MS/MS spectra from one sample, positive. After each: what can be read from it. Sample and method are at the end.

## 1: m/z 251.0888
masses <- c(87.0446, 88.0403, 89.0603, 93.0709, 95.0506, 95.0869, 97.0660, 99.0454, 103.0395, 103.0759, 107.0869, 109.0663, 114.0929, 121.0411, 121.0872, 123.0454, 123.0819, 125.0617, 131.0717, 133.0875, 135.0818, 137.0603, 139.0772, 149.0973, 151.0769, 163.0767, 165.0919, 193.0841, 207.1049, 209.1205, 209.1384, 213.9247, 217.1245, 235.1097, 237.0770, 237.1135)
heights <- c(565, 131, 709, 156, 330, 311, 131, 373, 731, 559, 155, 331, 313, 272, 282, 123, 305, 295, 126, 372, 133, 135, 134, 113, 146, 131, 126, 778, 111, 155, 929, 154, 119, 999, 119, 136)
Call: Ion formula C11H16NaO5+; adduct and structure open. Another ion of the same compound would help confirm this. RT 1.3 min.

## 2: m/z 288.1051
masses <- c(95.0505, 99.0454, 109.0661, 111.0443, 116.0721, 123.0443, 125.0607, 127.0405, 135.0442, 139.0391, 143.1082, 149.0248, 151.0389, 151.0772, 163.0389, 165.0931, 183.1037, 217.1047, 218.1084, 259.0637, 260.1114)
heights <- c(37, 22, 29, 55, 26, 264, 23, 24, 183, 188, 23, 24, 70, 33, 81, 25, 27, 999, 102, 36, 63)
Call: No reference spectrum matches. Candidate ion formulas, none certain: C10H19NNaO7+ (61% of fragment height); C16H18NO2S+ (44% of fragment height). Fragments with one fitting formula: 123.0443 C7H7O2+, 111.0443 C6H7O2+. RT 1.5 min.

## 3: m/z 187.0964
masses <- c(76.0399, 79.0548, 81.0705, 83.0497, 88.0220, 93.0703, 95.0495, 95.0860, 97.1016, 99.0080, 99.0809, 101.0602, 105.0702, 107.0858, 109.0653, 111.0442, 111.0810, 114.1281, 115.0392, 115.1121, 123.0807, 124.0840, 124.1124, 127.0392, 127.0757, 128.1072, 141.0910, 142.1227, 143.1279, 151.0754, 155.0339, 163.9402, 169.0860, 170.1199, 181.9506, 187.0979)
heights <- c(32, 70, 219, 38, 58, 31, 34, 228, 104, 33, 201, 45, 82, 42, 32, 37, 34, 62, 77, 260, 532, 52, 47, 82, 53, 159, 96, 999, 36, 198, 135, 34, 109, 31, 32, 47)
annotation <- c(NA, "C6H7+", "C6H9+", NA, NA, NA, NA, "C7H11+ (loss of C2H4O4)", "C7H13+ (loss of C2H2O4)", NA, "C6H11O+ (loss of C3H4O3)", "C5H9O2+ (loss of C4H6O2)", "C8H9+ (loss of CH6O4)", "C8H11+ (loss of CH4O4)", NA, NA, NA, NA, "C5H7O3+ (loss of C4H8O)", "C7H15O+ (loss of C2O3)", NA, NA, NA, "C6H7O3+ (loss of C3H8O)", "C7H11O2+ (loss of C2H4O2)", NA, "C8H13O2+ (loss of CH2O2)", NA, NA, "C9H11O2+ (loss of 2 H2O)", NA, NA, "C9H13O3+ (loss of H2O)", NA, NA, "C9H15O4+ precursor")
Call: C9H15O4+; most likely C9H14O4 as [M+H]+. No structure assigned. A better scan would help confirm this. RT 1.6 min.

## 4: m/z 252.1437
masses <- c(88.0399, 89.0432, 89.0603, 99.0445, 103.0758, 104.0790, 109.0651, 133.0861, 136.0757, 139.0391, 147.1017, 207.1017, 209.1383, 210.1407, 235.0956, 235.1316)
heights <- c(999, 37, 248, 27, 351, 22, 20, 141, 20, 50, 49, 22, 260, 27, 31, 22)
annotation <- c("C3H6NO2+", NA, "C4H9O2+", NA, "C5H11O2+", NA, NA, NA, NA, "C7H7O3+", "C7H15O3+", NA, "C9H21O5+ (loss of HNCO)", NA, NA, NA)
Call: [M+H]+ of C10H21NO6; a weak lead is 2-[2-[2-(2-methoxyethoxy)ethoxy]ethoxy]ethyl carbamate, COCCOCCOCCOCCOC(N)=O or something close to it. RT 1.7 min.
Candidates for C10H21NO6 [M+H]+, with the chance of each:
2-[2-[2-(2-methoxyethoxy)ethoxy]ethoxy]ethyl carbamate, COCCOCCOCCOCCOC(N)=O, p=0.42
none of these, p=0.58

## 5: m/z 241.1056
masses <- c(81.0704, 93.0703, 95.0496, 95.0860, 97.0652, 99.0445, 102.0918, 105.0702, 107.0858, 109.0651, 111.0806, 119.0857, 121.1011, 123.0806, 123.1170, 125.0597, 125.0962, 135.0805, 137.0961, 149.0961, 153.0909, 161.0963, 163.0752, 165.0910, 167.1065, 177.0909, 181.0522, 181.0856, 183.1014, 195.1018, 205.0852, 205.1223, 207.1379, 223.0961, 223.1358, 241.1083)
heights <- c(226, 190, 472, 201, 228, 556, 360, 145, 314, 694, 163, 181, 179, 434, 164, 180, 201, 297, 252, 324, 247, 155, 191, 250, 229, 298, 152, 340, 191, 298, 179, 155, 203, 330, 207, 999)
annotation <- c("C6H9+", "C7H9+", "C6H7O+", "C7H11+", "C6H9O+", "C5H7O2+", NA, "C8H9+", "C8H11+", "C7H9O+", "C7H11O+", "C9H11+", "C9H13+", NA, "C9H15+", "C7H9O2+", NA, NA, "C9H13O+", "C10H13O+ (loss of C2H4O4)", "C9H13O2+ (loss of C3H4O3)", "C11H13O+ (loss of CH4O4)", "C10H11O2+ (loss of C2H6O3)", "C10H13O2+ (loss of C2H4O3)", "C10H15O2+ (loss of C2H2O3)", "C11H13O2+ (loss of CH2O2 + H2O)", NA, "C10H13O3+ (loss of C2H4O2)", "C10H15O3+ (loss of C2H2O2)", "C11H15O3+ (loss of CH2O2)", NA, NA, NA, "C12H15O4+ (loss of H2O)", NA, "C12H17O5+ precursor")
Call: Tentative composition C12H17O5+. RT 1.7 min.

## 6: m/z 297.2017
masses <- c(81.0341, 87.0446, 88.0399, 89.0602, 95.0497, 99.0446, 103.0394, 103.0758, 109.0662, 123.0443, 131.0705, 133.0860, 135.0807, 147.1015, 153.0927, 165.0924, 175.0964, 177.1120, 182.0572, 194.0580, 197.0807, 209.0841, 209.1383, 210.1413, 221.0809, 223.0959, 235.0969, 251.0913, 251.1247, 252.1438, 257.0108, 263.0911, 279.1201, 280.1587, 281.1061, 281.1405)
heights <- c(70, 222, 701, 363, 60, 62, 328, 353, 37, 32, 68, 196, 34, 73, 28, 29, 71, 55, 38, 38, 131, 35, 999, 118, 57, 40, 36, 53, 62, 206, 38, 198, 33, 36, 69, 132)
annotation <- c("C5H5O+", "C4H7O2+", "C3H6NO2+", "C4H9O2+", "C6H7O+", "C5H7O2+", "C4H7O3+", "C5H11O2+", NA, NA, "C6H11O3+", NA, NA, "C7H15O3+", NA, NA, NA, "C8H17O4+", NA, NA, NA, NA, "C9H21O5+ (loss of C3H8N2O)", NA, NA, NA, NA, NA, NA, "C10H22NO6+ (loss of C2H7N)", NA, NA, NA, NA, NA, NA)
Call: Tentative composition C12H29N2O6+. RT 1.7 min.

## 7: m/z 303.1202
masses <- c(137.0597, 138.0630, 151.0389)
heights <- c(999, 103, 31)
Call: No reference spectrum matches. Candidate ion formulas, none certain: C10H24O8P+ (84% of fragment height); C15H20NaO5+ (84% of fragment height). RT 1.7 min.

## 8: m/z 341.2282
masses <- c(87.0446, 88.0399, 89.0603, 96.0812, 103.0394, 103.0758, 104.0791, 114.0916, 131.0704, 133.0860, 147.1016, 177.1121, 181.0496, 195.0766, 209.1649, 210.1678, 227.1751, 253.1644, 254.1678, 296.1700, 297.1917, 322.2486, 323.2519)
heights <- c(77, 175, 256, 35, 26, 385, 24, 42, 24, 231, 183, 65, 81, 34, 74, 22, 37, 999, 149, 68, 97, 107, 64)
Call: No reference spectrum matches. Candidate ion formulas, none certain: C14H33N2O7+ (84% of fragment height). Fragments with one fitting formula: 147.1016 C7H15O3+, 103.0758 C5H11O2+, 89.0603 C4H9O2+, 88.0399 C3H6NO2+, 87.0446 C4H7O2+. RT 2.0 min.

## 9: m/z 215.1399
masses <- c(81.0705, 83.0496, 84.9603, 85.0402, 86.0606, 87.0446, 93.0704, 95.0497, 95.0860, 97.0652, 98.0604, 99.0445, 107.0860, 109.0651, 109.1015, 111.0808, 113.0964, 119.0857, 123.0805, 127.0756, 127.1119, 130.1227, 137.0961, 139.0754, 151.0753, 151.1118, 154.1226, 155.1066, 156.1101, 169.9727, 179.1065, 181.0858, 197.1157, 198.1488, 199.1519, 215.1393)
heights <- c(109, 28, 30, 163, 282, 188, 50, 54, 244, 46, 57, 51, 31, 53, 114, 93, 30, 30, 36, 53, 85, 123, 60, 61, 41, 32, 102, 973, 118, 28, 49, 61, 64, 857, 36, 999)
annotation <- c("C6H9+", NA, NA, "C3H5N2O+", "C4H8NO+", "C4H7O2+", "C7H9+", "C6H7O+", "C7H11+", "C6H9O+", "C5H8NO+", "C5H7O2+", NA, "C7H9O+", "C8H13+", "C7H11O+", NA, NA, NA, "C7H11O2+ (loss of C3H8N2O)", "C8H15O+ (loss of C2H4N2O2)", "C7H16NO+ (loss of C3H3NO2)", "C9H13O+ (loss of CH6N2O2)", "C8H11O2+ (loss of C2H8N2O)", "C9H11O2+ (loss of CH8N2O)", NA, "C9H16NO+ (loss of CH3NO2)", "C9H15O2+ (loss of CH4N2O)", NA, NA, NA, NA, NA, NA, NA, "C10H19N2O3+ precursor")
Call: Tentatively Dethiobiotin, CC1NC(=O)NC1CCCCCC(=O)O (C10H18N2O3, [M+H]+). RT 2.0 min.
Candidates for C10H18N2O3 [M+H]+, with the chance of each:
Dethiobiotin, CC1NC(=O)NC1CCCCCC(=O)O, p=0.61
none of these, p=0.39

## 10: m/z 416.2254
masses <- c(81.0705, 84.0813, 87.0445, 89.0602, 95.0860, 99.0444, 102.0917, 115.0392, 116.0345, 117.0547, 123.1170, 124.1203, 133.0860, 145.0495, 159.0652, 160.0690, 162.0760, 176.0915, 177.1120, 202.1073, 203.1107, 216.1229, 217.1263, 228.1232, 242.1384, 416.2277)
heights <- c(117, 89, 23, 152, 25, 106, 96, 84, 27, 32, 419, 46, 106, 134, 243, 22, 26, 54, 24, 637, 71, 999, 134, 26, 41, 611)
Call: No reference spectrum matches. Candidate ion formulas, none certain: C18H35NNaO8+ (89% of fragment height). Fragments with one fitting formula: 123.1170 C9H15+, 115.0392 C5H7O3+, 102.0917 C5H12NO+, 99.0444 C5H7O2+, 89.0602 C4H9O2+, 84.0813 C5H10N+, 81.0705 C6H9+. RT 2.2 min.

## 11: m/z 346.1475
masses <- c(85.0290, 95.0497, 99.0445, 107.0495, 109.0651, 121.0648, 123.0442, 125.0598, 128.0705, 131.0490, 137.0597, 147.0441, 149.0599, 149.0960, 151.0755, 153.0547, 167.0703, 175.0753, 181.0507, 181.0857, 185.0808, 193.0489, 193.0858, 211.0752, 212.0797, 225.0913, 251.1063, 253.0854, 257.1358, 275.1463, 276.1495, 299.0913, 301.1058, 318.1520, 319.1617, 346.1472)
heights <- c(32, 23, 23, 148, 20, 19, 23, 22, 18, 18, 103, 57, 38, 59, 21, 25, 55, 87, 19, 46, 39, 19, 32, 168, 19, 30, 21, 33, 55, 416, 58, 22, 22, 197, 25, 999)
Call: Probably not a sample metabolite as such: calcium adduct ion, CaC13H28N3O3S+. RT 2.2 min.

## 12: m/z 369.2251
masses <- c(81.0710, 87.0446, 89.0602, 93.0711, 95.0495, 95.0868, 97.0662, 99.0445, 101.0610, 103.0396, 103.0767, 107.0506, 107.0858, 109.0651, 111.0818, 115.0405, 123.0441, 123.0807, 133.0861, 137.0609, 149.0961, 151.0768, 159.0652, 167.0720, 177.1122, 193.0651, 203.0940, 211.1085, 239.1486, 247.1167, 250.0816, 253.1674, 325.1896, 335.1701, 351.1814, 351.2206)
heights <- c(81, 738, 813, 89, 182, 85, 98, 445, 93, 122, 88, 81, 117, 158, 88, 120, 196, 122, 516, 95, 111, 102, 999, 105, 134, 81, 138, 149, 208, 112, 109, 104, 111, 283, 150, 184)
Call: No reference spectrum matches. No formula scored well. Fragments with one fitting formula: 159.0652 C7H11O4+, 149.0961 C10H13O+, 123.0441 C7H7O2+, 109.0651 C7H9O+, 107.0858 C8H11+, 103.0396 C4H7O3+, 99.0445 C5H7O2+, 95.0495 C6H7O+, 89.0602 C4H9O2+, 87.0446 C4H7O2+. RT 2.2 min.

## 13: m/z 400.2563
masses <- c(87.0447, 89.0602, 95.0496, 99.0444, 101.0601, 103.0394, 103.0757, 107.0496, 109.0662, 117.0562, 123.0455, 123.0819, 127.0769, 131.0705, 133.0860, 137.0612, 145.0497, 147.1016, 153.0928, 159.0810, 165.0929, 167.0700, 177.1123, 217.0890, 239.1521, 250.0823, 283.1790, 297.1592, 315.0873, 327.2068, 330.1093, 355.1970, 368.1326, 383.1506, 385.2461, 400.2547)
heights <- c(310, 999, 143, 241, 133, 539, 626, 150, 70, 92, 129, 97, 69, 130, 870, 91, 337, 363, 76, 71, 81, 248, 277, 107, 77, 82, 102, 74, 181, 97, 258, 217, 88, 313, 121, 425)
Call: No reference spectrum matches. No formula scored well. Fragments with one fitting formula: 147.1016 C7H15O3+, 145.0497 C6H9O4+, 131.0705 C6H11O3+, 107.0496 C7H7O+, 103.0757 C5H11O2+, 103.0394 C4H7O3+, 101.0601 C5H9O2+, 99.0444 C5H7O2+, 95.0496 C6H7O+, 89.0602 C4H9O2+, 87.0447 C4H7O2+. RT 2.2 min.

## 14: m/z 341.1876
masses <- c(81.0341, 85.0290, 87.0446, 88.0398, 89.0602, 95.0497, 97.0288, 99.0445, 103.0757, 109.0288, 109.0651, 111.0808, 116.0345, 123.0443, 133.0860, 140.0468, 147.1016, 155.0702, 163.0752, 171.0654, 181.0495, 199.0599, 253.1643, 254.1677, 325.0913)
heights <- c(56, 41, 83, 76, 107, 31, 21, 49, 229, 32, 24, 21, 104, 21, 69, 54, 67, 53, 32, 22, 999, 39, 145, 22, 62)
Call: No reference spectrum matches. Candidate ion formulas, none certain: C18H30O4P+ (76% of fragment height). If right, neutral C18H29O4P, [M+H]+. Fragments with one fitting formula: 155.0702 C8H11O3+, 147.1016 C7H15O3+, 103.0757 C5H11O2+, 89.0602 C4H9O2+, 87.0446 C4H7O2+, 81.0341 C5H5O+. RT 2.3 min.

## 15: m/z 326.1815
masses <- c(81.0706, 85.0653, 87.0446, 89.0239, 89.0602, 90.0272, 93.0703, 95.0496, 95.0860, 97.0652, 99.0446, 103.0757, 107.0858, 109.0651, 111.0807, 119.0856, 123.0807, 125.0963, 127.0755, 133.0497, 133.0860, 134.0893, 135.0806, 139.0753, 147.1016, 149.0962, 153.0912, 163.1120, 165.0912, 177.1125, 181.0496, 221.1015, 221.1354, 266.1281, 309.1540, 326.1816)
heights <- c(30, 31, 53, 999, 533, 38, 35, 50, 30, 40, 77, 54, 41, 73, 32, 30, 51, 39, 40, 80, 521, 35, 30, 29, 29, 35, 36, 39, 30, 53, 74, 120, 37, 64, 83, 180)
annotation <- c(NA, NA, "C4H7O2+", "C3H5O3+", "C4H9O2+", NA, NA, "C6H7O+", NA, NA, "C5H7O2+", "C5H11O2+", "C8H11+", "C7H9O+", NA, NA, NA, NA, "C7H11O2+", "C5H9O4+", NA, NA, NA, NA, NA, NA, NA, NA, NA, "C8H17O4+", NA, "C9H17O6+", NA, NA, "C13H25O8+ (loss of NH3)", "C13H28NO8+ precursor")
Call: Tentatively 1,3,6,9,12,15,18-heptaoxacycloicosan-2-one, O=C1OCCOCCOCCOCCOCCOCCO1 (C13H24O8, [M+NH4]+). RT 2.3 min.
Candidates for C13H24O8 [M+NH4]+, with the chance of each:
1,3,6,9,12,15,18-heptaoxacycloicosan-2-one, O=C1OCCOCCOCCOCCOCCOCCO1, p=0.69
none of these, p=0.31

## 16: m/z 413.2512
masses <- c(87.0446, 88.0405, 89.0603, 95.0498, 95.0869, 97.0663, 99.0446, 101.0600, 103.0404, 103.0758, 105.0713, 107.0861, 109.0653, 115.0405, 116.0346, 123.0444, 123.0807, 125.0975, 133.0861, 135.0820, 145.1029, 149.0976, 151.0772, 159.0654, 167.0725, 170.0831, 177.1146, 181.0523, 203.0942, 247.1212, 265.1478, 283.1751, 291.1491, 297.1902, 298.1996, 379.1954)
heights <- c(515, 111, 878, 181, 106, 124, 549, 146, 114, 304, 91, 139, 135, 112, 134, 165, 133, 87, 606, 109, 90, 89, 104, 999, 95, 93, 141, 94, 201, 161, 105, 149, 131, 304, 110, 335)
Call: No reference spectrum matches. No formula scored well. Fragments with one fitting formula: 159.0654 C7H11O4+, 123.0444 C7H7O2+, 116.0346 C4H6NO3+, 109.0653 C7H9O+, 107.0861 C8H11+, 103.0758 C5H11O2+, 101.0600 C5H9O2+, 99.0446 C5H7O2+, 95.0498 C6H7O+, 89.0603 C4H9O2+, 87.0446 C4H7O2+. RT 2.4 min.

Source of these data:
Source given for the study: environmental samples
MS platform: Q Exactive
Preparation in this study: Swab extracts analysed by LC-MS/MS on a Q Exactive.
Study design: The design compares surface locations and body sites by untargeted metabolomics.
Material: car surface swab
Title: MS Human habitat Group 3
Keywords: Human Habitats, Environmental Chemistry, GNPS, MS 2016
